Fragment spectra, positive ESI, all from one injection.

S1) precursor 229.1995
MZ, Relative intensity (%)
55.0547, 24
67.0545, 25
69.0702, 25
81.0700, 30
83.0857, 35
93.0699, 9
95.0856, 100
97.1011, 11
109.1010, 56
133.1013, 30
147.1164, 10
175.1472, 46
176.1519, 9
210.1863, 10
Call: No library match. No confident formula. Small ions: 97.1011 C7H13+, 83.0857 C6H11+, 69.0702 C5H9+, 55.0547 C4H7+. RT 4.7 min.

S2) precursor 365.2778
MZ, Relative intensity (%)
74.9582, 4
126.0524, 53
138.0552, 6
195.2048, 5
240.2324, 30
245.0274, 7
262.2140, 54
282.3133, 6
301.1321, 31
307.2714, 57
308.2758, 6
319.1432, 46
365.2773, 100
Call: Likely Lauramidopropyl betaine, CCCCCCCCCCCC(=O)NCCC[N+](C)(C)CC(=O)[O-] or a close isomer (C19H38N2O3, [M+Na]+). Likely class: Carboxylic acids and derivatives. RT 4.9 min.
Chance of each structure for C19H38N2O3 [M+Na]+: Lauramidopropyl betaine, CCCCCCCCCCCC(=O)NCCC[N+](C)(C)CC(=O)[O-]: 89% | none of these: 11%
Annotated peaks: 126.0524 C4H9NNaO2+ | 138.0552 C7H8NO2+ | 240.2324 C15H30NO+ | 262.2140 C15H29NNaO+ | 307.2714 C17H36N2NaO+ loss of C2H2O2 | 365.2773 C19H38N2NaO3+ (precursor)

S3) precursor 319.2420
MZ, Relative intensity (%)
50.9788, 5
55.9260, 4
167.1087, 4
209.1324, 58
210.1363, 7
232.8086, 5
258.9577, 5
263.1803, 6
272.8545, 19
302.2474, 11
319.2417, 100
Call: Best ion formula, uncertain: C24H31+. A better scan would help confirm this. RT 5.0 min.
Annotated peaks: 209.1324 C16H17+ | 263.1803 C20H23+ loss of C4H8 | 319.2417 C24H31+ (precursor)

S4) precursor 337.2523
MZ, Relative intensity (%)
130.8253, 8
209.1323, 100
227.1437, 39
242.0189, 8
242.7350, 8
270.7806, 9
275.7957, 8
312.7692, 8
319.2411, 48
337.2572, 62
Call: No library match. Formula candidates: C24H33O+ 0.97. Under C24H33O+: assigned ions: 319.2411 C24H31+, 227.1437 C16H19O+, 209.1323 C16H17+. Mass differences fit H2O to 319.2411. RT 5.0 min.

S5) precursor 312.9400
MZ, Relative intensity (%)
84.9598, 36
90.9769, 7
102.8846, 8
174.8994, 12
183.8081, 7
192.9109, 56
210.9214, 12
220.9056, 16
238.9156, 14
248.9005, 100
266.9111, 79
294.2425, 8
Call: Reads as inorganic or metal-containing ion. RT 5.2 min.

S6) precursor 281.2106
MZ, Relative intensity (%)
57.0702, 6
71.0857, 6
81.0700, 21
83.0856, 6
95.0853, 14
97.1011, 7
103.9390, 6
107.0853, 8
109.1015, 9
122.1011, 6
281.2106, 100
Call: Ion formula C17H29O3+; adduct and structure open. A better scan would help confirm this. RT 5.4 min.
Annotated peaks: 57.0702 C4H9+ | 71.0857 C5H11+ | 81.0700 C6H9+ | 83.0856 C6H11+ | 95.0853 C7H11+ | 97.1011 C7H13+ | 107.0853 C8H11+ | 109.1015 C8H13+ | 281.2106 C17H29O3+ (precursor)

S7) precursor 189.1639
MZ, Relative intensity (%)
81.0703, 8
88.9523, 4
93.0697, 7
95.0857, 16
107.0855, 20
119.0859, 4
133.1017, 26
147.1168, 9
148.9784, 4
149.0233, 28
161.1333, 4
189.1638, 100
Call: Ion formula C14H21+; adduct and structure open. RT 5.5 min.
Annotated peaks: 81.0703 C6H9+ | 93.0697 C7H9+ loss of C7H12 | 95.0857 C7H11+ loss of C7H10 | 107.0855 C8H11+ loss of C6H10 | 119.0859 C9H11+ loss of C5H10 | 133.1017 C10H13+ loss of C4H8 | 147.1168 C11H15+ loss of C3H6 | 161.1333 C12H17+ loss of C2H4 | 189.1638 C14H21+ (precursor)

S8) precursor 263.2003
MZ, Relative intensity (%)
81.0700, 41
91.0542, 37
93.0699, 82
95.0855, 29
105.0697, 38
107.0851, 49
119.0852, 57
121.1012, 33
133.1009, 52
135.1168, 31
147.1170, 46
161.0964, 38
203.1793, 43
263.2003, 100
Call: A weak lead: FA 17:3;O, C17H28O3, [M+H-H2O]+. RT 5.8 min.
Annotated peaks: 81.0700 C6H9+ | 91.0542 C7H7+ | 93.0699 C7H9+ | 95.0855 C7H11+ | 105.0697 C8H9+ | 107.0851 C8H11+ | 119.0852 C9H11+ | 121.1012 C9H13+ | 133.1009 C10H13+ | 135.1168 C10H15+ | 147.1170 C11H15+ | 161.0964 C11H13O+ | 203.1793 C15H23+ loss of C2H4O2 | 263.2003 C17H27O2+ (precursor)

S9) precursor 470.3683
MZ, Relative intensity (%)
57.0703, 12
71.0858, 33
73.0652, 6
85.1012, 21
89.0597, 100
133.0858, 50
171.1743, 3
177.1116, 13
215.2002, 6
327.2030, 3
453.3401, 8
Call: Tentatively CCCCCCCCCOCCOCCOCCOCCOCCOCCOCCO or a related isomer (C23H48O8, [M+NH4]+). RT 5.9 min.
Chance of each structure for C23H48O8 [M+NH4]+: CCCCCCCCCOCCOCCOCCOCCOCCOCCOCCO: 41% | CCC(C)CCCCCOCCOCCOCCOCCOCCOCCOCCO (in silico): 3% | CC(C)CCCCCCOCCOCCOCCOCCOCCOCCOCCO (in silico): 3% | none of these: 53%
Annotated peaks: 57.0703 C4H9+ | 71.0858 C5H11+ | 73.0652 C4H9O+ | 85.1012 C6H13+ | 89.0597 C4H9O2+ | 133.0858 C6H13O3+ | 177.1116 C8H17O4+ | 215.2002 C13H27O2+

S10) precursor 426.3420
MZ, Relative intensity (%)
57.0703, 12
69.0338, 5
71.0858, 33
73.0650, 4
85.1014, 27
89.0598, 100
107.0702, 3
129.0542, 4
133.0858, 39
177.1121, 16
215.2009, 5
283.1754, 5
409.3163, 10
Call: Tentatively CCCCCCCCCOCCOCCOCCOCCOCCOCCO or a related isomer (C21H44O7, [M+NH4]+). Likely class: Organooxygen compounds. RT 5.9 min.
Chance of each structure for C21H44O7 [M+NH4]+: CCCCCCCCCOCCOCCOCCOCCOCCOCCO: 37% | CC(C)CCCCCCOCCOCCOCCOCCOCCOCCO (in silico): 4% | none of these: 59%
Annotated peaks: 57.0703 C4H9+ | 69.0338 C4H5O+ | 71.0858 C5H11+ | 85.1014 C6H13+ | 89.0598 C4H9O2+ | 133.0858 C6H13O3+ | 177.1121 C8H17O4+ | 215.2009 C13H27O2+ | 283.1754 C12H27O7+ | 409.3163 C21H45O7+ loss of NH3

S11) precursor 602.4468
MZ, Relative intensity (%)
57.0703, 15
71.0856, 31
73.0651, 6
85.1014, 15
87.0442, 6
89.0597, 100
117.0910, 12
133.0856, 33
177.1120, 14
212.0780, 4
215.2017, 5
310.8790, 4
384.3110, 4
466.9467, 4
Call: [M+NH4]+ of C29H60O11; best candidate, uncertain: CCCCCCCCCOCCOCCOCCOCCOCCOCCOCCOCCOCCOCCO. Likely class: Organooxygen compounds. RT 5.9 min.
Chance of each structure for C29H60O11 [M+NH4]+: CCCCCCCCCOCCOCCOCCOCCOCCOCCOCCOCCOCCOCCO: 59% | none of these: 41%
Annotated peaks: 57.0703 C4H9+ | 71.0856 C5H11+ | 73.0651 C4H9O+ | 85.1014 C6H13+ | 87.0442 C4H7O2+ | 89.0597 C4H9O2+ | 117.0910 C6H13O2+ | 133.0856 C6H13O3+ | 177.1120 C8H17O4+

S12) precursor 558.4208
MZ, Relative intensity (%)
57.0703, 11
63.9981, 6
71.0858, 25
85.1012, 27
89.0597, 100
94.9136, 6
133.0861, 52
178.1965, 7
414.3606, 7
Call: [M+NH4]+ of C27H56O10; best candidate, uncertain: CCCCCCCCCOCCOCCOCCOCCOCCOCCOCCOCCOCCO. RT 5.9 min.
Chance of each structure for C27H56O10 [M+NH4]+: CCCCCCCCCOCCOCCOCCOCCOCCOCCOCCOCCOCCO: 53% | none of these: 47%
Annotated peaks: 57.0703 C4H9+ | 71.0858 C5H11+ | 85.1012 C6H13+ | 89.0597 C4H9O2+ | 133.0861 C6H13O3+

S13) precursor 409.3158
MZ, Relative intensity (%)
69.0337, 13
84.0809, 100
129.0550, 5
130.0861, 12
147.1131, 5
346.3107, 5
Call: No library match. Formula candidates: C22H41N4O3+ 0.08. Small ions: 147.1131 C6H15N2O2+, 130.0861 C6H12NO2+, 84.0809 C5H10N+, 69.0337 C4H5O+. Possible markers: 84.0809 (lysine or pipecolate immonium). RT 5.9 min.

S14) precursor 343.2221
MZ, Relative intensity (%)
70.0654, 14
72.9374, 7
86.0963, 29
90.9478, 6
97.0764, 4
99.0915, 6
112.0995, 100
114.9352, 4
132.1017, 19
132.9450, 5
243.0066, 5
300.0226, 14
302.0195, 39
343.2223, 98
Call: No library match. No confident formula. Small ions: 132.1017 C6H14NO2+, 99.0915 C5H11N2+, 86.0963 C5H12N+, 70.0654 C4H8N+. Possible markers: 86.0963 (leucine or isoleucine immonium). RT 7.5 min.

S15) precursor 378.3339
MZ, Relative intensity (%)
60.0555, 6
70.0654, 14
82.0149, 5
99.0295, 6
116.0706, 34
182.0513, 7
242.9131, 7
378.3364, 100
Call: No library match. No confident formula. Small ions: 116.0706 C5H10NO2+, 70.0654 C4H8N+. Possible markers: 70.0654 (proline immonium). RT 7.6 min.

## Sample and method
Sample origin: Rattus norvegicus
Instrument: Q Exactive
Study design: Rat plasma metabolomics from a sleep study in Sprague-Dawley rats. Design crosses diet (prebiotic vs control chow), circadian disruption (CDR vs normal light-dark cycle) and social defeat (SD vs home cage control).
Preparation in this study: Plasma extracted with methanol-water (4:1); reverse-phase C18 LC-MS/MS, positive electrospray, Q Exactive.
Treatment: control diet
Material: blood plasma
Time: day 60
Method: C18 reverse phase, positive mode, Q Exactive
Light cycle: normal light-dark
Latitude and longitude as deposited: 40.10 N, 102.50 W
Extract: methanol-water (4:1)
Strain: Sprague-Dawley
Data set: ONR Primary - Rat - plasma
